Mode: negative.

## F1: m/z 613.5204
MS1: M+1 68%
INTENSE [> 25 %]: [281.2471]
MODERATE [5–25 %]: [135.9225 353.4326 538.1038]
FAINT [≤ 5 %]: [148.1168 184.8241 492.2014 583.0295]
Best ion formula, uncertain: C40H69O4-. Elutes at 3.0 min. Collision energy 35.

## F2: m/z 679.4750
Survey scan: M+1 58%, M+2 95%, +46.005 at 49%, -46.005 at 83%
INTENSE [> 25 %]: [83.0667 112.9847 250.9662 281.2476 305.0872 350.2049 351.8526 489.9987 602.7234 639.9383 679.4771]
Ion formula C39H67O9-; adduct and structure open. A better scan would help confirm this. Some main peaks are unassigned, so the spectrum may be mixed. Elutes at 3.1 min. Collision energy 35.

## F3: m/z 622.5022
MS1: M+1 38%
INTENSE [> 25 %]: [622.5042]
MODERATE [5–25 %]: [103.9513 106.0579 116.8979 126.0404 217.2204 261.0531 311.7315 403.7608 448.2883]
Best ion formula, uncertain: C37H68NO6-. A better scan would help confirm this. Elutes at 3.1 min. Collision energy 35.

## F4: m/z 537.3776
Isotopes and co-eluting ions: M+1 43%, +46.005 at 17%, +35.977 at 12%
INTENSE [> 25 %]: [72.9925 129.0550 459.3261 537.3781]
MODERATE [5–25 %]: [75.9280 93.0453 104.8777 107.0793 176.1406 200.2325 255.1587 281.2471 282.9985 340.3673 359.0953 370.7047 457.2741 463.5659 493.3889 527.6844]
Mass differences fit CO2 to 493.3889, C6H6 to 459.3261. Formula: undetermined. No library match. Elutes at 3.1 min. Collision energy 35.

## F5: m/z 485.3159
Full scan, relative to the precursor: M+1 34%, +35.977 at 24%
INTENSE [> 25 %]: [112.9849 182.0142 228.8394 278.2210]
Ion formula C32H41N2O2-; adduct and structure open. A better scan would help confirm this. Some main peaks are unassigned, so the spectrum may be mixed. Elutes at 3.1 min. Collision energy 35.

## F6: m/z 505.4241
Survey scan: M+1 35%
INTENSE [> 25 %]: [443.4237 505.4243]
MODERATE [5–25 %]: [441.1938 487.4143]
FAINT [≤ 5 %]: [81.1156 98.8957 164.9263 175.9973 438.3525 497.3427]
Mass differences fit H2O to 487.4143. Best ion formula, uncertain: C32H57O4-. A better scan would help confirm this. Elutes at 3.1 min. Collision energy 35.

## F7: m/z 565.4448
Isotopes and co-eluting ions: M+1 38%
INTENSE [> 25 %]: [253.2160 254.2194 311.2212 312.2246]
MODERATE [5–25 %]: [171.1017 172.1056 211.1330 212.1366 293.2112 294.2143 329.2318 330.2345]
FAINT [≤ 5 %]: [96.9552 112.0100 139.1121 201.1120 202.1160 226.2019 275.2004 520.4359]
Best ion formula, uncertain: C34H61O6-. Elutes at 3.1 min. Collision energy 35.

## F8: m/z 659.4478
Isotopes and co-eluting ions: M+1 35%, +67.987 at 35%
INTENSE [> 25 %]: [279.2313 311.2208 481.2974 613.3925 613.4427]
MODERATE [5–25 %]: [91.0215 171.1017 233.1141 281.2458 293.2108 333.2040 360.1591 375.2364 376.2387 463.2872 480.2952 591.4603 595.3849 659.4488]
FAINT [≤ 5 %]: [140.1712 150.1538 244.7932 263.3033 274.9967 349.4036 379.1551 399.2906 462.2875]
Mass differences fit CH2O2 to 613.4427. Ranked ion formulas (unconfirmed): C34H63N2O10- 0.40. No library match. Elutes at 3.1 min. Collision energy 35.

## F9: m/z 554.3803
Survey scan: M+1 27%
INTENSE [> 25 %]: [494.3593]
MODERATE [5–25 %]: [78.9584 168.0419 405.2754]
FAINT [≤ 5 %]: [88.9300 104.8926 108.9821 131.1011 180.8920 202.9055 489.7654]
Mass differences fit C2H4O2 to 494.3593. Tentatively the lipid LPC O-18:0 (C26H56NO6P, [M+HCOO]-). Elutes at 3.1 min. Collision energy 35.

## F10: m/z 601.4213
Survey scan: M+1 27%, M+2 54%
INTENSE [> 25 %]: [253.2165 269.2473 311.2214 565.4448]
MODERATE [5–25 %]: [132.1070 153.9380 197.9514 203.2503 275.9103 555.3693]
Mass differences fit HCl to 565.4448. Ion C34H62ClO6-, likely [M+Cl]- of C34H62O6; structure open. Another ion of the same compound would help confirm this. Elutes at 3.1 min. Collision energy 35.

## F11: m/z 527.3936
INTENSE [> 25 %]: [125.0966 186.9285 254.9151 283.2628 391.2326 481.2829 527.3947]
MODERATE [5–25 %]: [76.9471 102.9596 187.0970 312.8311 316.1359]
Ion formula C30H55O7-; adduct and structure open. A better scan would help confirm this. Some main peaks are unassigned, so the spectrum may be mixed. The spectrum may be mixed. Elutes at 3.1 min. Collision energy 35.

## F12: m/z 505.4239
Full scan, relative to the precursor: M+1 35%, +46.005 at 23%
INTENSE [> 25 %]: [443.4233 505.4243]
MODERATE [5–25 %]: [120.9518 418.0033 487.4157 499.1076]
Mass differences fit H2O to 487.4157. Assigned ions: 487.4157 C32H55O3-, 443.4233 C31H55O-. Best ion formula, uncertain: C32H57O4-. Elutes at 3.1 min. Collision energy 35.

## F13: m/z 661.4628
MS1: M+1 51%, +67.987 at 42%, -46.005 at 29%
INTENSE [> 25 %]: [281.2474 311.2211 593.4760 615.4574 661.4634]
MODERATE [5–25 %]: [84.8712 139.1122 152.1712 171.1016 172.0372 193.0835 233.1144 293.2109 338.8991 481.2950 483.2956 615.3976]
Mass differences fit CH2O2 to 615.4574. Best ion formula, uncertain: C37H66NaO8-. Another ion of the same compound would help confirm this. Elutes at 3.1 min. Collision energy 35.

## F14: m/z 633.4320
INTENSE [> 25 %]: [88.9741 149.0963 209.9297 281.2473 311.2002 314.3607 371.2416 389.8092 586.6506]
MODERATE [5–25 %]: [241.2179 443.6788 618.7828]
Best ion formula, uncertain: C35H62NaO8-. Another ion of the same compound would help confirm this. The spectrum may be mixed. Elutes at 3.1 min. Collision energy 35.

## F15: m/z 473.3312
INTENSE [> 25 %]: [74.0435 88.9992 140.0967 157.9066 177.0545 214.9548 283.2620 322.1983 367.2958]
Ion C29H45O5-, likely [M-H]- of C29H46O5; structure open. A better scan would help confirm this. Elutes at 3.2 min. Collision energy 35.
Candidates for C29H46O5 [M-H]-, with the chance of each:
- Cc1c(C)c2c(c(C=O)c1O)CCC(C)(CCCC(C)CCCC(C)CCCC(C)C(=O)O)O2 (in silico) (0.13)
- Cc1c(O)c(C=O)c(C)c2c1CCC(C)(CCCC(C)CCCC(C)CCCC(C)C(=O)O)O2 (in silico) (0.04)
- other (0.83)

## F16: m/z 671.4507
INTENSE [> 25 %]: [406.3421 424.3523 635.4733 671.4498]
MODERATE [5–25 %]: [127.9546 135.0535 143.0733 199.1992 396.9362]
Ion formula C38H62F3O6-; adduct and structure open. Another ion of the same compound would help confirm this. Some main peaks are unassigned, so the spectrum may be mixed. Elutes at 3.2 min. Collision energy 35.

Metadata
Instrument: Obitrap ID-X Tribrid
Study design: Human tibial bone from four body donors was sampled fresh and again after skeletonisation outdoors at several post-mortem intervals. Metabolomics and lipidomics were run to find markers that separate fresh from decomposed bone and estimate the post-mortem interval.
Method: HILIC, negative ESI, metabolomics
Run type: pooled QC
Sample metadata: material: Bone
Title: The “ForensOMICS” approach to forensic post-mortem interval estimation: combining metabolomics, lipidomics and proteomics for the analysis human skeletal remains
